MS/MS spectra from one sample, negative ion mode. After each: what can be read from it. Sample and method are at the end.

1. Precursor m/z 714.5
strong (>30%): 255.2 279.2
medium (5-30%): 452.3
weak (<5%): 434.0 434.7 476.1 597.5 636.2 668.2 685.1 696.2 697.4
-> Best ion formula, uncertain: C39H73NO8P-. The call may need more than this one scan.

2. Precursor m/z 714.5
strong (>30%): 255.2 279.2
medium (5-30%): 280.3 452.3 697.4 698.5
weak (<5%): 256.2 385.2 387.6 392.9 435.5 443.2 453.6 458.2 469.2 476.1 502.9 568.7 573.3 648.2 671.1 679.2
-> Best ion formula, uncertain: C39H73NO8P-. The call may need more than this one scan.

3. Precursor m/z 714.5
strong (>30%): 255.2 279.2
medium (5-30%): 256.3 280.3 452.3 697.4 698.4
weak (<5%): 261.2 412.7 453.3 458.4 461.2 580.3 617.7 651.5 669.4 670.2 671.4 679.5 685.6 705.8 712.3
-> Best ion formula, uncertain: C39H73NO8P-. The call may need more than this one scan.

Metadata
Instrument: LTQ-FT
